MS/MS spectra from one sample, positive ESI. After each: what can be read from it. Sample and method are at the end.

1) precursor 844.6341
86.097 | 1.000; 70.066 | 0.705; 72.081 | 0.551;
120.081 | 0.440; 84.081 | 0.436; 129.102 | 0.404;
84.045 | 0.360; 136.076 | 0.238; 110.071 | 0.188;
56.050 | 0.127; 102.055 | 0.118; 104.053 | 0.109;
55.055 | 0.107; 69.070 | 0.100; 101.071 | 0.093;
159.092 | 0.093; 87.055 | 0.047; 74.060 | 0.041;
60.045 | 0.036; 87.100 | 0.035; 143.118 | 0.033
Small ions: 159.092 C10H11N2+, 136.076 C8H10NO+, 129.102 C6H13N2O+, 120.081 C8H10N+, 110.071 C5H8N3+, 102.055 C4H8NO2+, 101.071 C4H9N2O+, 86.097 C5H12N+, 84.081 C5H10N+, 84.045 C4H6NO+, 72.081 C4H10N+, 70.066 C4H8N+, 69.070 C5H9+, 56.050 C3H6N+, 55.055 C4H7+. Commonly read as 136.076 (tyrosine immonium), 120.081 (phenylalanine immonium), 110.071 (histidine immonium), though other structures fit. RT 4.9 min.

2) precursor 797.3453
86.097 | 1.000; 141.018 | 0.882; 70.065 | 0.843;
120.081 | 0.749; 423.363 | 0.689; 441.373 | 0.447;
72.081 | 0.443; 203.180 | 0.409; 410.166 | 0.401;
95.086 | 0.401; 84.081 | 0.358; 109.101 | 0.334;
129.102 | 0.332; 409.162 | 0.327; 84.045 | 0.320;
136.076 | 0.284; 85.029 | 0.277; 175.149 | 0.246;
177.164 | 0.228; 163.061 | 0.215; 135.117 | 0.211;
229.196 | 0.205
Small ions: 141.018 C6H5O4+, 136.076 C8H10NO+, 135.117 C10H15+, 129.102 C6H13N2O+, 120.081 C8H10N+, 109.101 C8H13+, 95.086 C7H11+, 86.097 C5H12N+, 85.029 C4H5O2+, 84.081 C5H10N+, 84.045 C4H6NO+, 72.081 C4H10N+, 70.065 C4H8N+. Commonly read as 136.076 (tyrosine immonium), 120.081 (phenylalanine immonium), 86.097 (leucine or isoleucine immonium), though other structures fit. RT 5.1 min.

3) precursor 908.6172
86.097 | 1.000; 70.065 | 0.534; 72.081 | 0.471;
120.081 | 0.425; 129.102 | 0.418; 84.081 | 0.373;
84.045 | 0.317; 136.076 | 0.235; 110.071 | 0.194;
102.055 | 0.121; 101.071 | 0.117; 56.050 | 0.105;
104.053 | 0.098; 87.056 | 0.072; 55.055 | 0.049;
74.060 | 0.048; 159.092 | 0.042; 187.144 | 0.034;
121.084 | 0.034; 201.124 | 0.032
Small ions: 136.076 C8H10NO+, 129.102 C6H13N2O+, 120.081 C8H10N+, 110.071 C5H8N3+, 102.055 C4H8NO2+, 101.071 C4H9N2O+, 87.056 C3H7N2O+, 86.097 C5H12N+, 84.081 C5H10N+, 84.045 C4H6NO+, 72.081 C4H10N+, 70.065 C4H8N+, 56.050 C3H6N+. Commonly read as 136.076 (tyrosine immonium), 120.081 (phenylalanine immonium), 110.071 (histidine immonium), though other structures fit. RT 5.0 min.
